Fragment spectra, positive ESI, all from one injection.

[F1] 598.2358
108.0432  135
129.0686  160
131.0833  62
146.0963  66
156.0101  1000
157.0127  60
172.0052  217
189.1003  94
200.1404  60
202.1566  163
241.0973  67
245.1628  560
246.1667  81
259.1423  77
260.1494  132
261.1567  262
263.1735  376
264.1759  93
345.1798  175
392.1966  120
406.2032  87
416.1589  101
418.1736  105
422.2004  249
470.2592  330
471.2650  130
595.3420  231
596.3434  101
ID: Mass differences fit C6H8O6 to 422.2004, C6H12O6 to 418.1736. Low-mass fragments fit 146.0963 C10H12N+. Elutes at 4.2 min.

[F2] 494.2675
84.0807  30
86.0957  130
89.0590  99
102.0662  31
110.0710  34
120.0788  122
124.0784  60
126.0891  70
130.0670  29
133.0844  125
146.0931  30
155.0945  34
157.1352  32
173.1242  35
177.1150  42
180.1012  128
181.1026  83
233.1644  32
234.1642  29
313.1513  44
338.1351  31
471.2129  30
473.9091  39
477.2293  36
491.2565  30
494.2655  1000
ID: Low-mass fragments fit 89.0590 C4H9O2+, 86.0957 C5H12N+, 84.0807 C5H10N+. Possible markers: 89.0590 (polyethylene glycol unit), 86.0957 (leucine or isoleucine immonium), 84.0807 (lysine or pipecolate immonium). Elutes at 3.9 min.

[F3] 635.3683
100.0742  44
127.0487  87
131.0852  48 C10H11+
171.0945  74 C8H15N2S+ from *N(C)Cc1csc(C(C)C)n1
180.1013  39
197.0907  89
214.1169  132
252.1775  31
361.1862  235
362.1889  56
378.2150  40 C23H28N3O2+
447.2721  77
448.2555  1000 C26H34N5S+
449.2582  401
450.2595  52
465.2821  993
466.2854  369
467.2885  62
633.3336  89
633.6663  46
ID: [M+H]+ of C35H50N6O3S, probably CC(C)c1nc(CN(C)C(=O)NC(CCN2CCOCC2)C(=O)NC(CCC(N)Cc2ccccc2)Cc2ccccc2)cs1. Class: Carboxylic acids and derivatives. Estimated probability 0.76. Elutes at 4.1 min.
Chance of each structure for C35H50N6O3S [M+H]+: CC(C)c1nc(CN(C)C(=O)NC(CCN2CCOCC2)C(=O)NC(CCC(N)Cc2ccccc2)Cc2ccccc2)cs1 0.76; something else 0.24

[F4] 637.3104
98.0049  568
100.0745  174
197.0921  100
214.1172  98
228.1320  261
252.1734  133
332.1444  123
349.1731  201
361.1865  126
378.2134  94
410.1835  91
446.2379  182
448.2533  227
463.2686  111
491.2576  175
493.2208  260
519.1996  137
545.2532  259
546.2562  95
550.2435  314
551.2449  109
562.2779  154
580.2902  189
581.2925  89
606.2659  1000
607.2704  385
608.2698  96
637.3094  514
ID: Mass differences fit CH5N to 606.2659, C2H5NO2 to 562.2779. Elutes at 4.3 min.

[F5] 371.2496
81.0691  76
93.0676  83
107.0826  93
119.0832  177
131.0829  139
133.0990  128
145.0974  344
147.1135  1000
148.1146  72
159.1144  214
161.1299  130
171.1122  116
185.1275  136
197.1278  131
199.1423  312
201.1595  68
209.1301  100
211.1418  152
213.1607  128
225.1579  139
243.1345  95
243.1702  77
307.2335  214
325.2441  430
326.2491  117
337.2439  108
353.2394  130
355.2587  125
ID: Mass differences fit H2O to 353.2394, CH2O2 to 325.2441, CH2O2 + H2O to 307.2335. Elutes at 5.5 min.

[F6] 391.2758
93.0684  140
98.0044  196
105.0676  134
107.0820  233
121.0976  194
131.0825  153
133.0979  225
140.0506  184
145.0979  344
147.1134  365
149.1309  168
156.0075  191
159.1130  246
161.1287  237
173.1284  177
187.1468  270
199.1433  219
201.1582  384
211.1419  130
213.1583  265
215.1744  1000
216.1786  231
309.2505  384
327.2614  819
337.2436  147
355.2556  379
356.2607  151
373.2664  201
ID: Mass differences fit H2O to 373.2664, 2 H2O to 355.2556, 3 H2O to 337.2436, CH2O2 + H2O to 327.2614. Elutes at 5.2 min.

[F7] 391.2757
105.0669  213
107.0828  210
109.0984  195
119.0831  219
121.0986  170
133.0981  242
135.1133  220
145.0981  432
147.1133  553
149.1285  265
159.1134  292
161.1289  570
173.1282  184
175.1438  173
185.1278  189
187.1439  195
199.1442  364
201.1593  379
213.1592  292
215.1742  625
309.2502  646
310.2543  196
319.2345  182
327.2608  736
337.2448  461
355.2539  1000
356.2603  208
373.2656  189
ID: Mass differences fit H2O to 373.2656, 2 H2O to 355.2539, 3 H2O to 337.2448, CH2O2 + H2O to 327.2608. Elutes at 5.3 min.

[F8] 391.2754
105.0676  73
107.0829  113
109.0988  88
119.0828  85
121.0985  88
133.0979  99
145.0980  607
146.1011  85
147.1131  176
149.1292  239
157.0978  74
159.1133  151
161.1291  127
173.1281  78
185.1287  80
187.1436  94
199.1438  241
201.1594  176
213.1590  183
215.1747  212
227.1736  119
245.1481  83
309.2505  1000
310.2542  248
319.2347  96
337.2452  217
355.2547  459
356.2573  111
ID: Mass differences fit 2 H2O to 355.2547, 3 H2O to 337.2452. Elutes at 5.5 min.

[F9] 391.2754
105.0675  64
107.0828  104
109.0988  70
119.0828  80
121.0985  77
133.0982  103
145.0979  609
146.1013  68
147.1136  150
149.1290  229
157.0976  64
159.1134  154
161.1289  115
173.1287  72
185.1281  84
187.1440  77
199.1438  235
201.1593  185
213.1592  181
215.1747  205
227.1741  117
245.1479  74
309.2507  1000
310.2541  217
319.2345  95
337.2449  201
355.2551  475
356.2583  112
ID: Mass differences fit 2 H2O to 355.2551, 3 H2O to 337.2449. Elutes at 5.5 min.

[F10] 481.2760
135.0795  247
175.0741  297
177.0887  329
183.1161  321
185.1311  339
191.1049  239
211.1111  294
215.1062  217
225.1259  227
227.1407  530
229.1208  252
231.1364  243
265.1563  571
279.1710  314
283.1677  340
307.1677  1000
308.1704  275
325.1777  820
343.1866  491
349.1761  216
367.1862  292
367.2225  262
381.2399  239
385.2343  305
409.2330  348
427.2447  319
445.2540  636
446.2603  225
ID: Mass differences fit 2 H2O to 445.2540, 3 H2O to 427.2447. Elutes at 4.0 min.

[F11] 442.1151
98.0050  30
126.0890  38 C5H13NNaO+
271.0661  164
272.0723  40
299.0620  789
300.0652  125
317.0739  71
343.1635  108
344.1635  35
442.1149  1000 C20H19F2N3NaO5+ precursor
ID: [M+Na]+ of C20H19F2N3O5, probably Dolutegravir, CC1CCOC2Cn3cc(C(=O)NCc4ccc(F)cc4F)c(=O)c(O)c3C(=O)N12. Class: Pyridines and derivatives. Estimated probability 0.85. Elutes at 4.6 min.
Chance of each structure for C20H19F2N3O5 [M+Na]+: Dolutegravir, CC1CCOC2Cn3cc(C(=O)NCc4ccc(F)cc4F)c(=O)c(O)c3C(=O)N12 0.85; something else 0.15

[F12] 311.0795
92.0492  206 C6H6N+ from *c1ccc(N)cc1
108.0441  418 C6H6NO+
127.0507  43 C5H7N2O2+
141.0524  48
154.0612  101 C6H8N3O2+ from *Nc1cc(OC)nc(OC)n1
155.0680  79
156.0107  337 C6H6NO2S+ from *S(=O)(=O)c1ccc(N)cc1
156.0760  1000 C6H10N3O2+ from *Nc1cc(OC)nc(OC)n1
157.0789  51
173.0582  87
218.0223  96 C6H8N3O4S+ from *S(=O)(=O)Nc1cc(OC)nc(OC)n1
230.0781  42
245.1018  102 C12H13N4O2+ (H2O2S lost)
311.0799  160 C12H15N4O4S+ precursor
ID: [M+H]+ of C12H14N4O4S, probably Sulfadimethoxine, COc1cc(NS(=O)(=O)c2ccc(N)cc2)nc(OC)n1. Class: Benzene and substituted derivatives. Estimated probability 0.79. Elutes at 3.8 min.
Chance of each structure for C12H14N4O4S [M+H]+: Sulfadimethoxine, COc1cc(NS(=O)(=O)c2ccc(N)cc2)nc(OC)n1 0.79; sulphamoprine, COc1cc(OC)nc(NS(=O)(=O)c2ccc(N)cc2)n1 0.09; Sulfadoxine, COc1ncnc(NS(=O)(=O)c2ccc(N)cc2)c1OC 0.05; something else 0.07

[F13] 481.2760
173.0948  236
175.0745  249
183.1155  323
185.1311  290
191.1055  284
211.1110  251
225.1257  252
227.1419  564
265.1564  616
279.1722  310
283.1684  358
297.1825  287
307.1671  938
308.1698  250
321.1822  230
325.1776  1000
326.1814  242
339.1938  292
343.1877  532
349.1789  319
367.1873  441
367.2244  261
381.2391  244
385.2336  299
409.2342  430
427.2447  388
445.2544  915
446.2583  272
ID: Tentative composition C26H41O8+. This scan alone may not settle the call. Elutes at 4.0 min.

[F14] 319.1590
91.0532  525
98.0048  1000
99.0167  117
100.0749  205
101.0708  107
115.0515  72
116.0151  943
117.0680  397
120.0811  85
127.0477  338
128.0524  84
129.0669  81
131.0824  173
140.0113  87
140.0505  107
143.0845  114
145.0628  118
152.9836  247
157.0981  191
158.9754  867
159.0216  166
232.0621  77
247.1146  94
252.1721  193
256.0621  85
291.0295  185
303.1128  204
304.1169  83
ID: Low-mass fragments fit 120.0811 C8H10N+, 101.0708 C4H9N2O+. Elutes at 4.3 min.

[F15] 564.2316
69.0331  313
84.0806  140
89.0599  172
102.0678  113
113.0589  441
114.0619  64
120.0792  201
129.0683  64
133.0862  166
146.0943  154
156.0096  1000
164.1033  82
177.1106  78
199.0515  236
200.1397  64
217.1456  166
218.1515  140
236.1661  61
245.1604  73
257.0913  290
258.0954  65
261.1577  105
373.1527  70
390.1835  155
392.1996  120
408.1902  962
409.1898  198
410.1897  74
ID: Low-mass fragments fit 89.0599 C4H9O2+, 84.0806 C5H10N+. Possible markers: 89.0599 (polyethylene glycol unit). Elutes at 4.3 min.

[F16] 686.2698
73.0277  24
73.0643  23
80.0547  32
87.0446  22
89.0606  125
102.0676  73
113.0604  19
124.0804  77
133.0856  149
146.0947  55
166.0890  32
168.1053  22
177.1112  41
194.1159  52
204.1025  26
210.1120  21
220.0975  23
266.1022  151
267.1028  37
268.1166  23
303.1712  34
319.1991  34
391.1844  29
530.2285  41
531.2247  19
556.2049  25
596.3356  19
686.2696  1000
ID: Low-mass fragments fit 113.0604 C6H9O2+, 89.0606 C4H9O2+, 87.0446 C4H7O2+, 73.0277 C3H5O2+. Possible markers: 89.0606 (polyethylene glycol unit). Elutes at 4.7 min.

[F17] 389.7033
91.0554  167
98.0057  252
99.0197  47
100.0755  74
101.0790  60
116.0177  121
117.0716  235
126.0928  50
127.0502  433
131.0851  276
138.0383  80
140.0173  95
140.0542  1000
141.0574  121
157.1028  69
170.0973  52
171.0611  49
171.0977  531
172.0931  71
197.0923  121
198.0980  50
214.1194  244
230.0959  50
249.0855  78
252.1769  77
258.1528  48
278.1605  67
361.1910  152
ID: Low-mass fragments fit 170.0973 C12H12N+, 91.0554 C7H7+. Possible markers: 91.0554 (benzyl or tropylium). Elutes at 4.8 min.

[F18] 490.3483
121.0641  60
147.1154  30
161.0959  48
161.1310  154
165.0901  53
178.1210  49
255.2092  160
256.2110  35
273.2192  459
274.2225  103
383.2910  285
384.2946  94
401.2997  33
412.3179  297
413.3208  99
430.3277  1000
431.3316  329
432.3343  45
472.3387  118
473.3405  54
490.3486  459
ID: Mass differences fit H2O to 472.3387, C2H4O2 to 430.3277. Elutes at 4.6 min.

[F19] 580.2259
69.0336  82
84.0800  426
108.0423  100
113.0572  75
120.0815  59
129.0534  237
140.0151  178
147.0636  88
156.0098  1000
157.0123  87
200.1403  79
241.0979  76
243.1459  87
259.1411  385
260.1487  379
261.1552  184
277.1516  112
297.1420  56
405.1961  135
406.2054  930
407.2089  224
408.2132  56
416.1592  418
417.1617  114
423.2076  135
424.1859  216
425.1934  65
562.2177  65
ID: Low-mass fragments fit 120.0815 C8H10N+, 84.0800 C5H10N+. Possible markers: 84.0800 (lysine or pipecolate immonium). Elutes at 4.2 min.

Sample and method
Source: Homo sapiens
Acquired on: maXis
Preparation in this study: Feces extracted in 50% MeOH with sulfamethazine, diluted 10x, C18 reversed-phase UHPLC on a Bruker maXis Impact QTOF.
Treatment: no buffer
Extract: 50% methanol
Clinical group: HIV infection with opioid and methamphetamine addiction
Material: feces
Method: C18 RP-UHPLC, Bruker maXis Impact
Project: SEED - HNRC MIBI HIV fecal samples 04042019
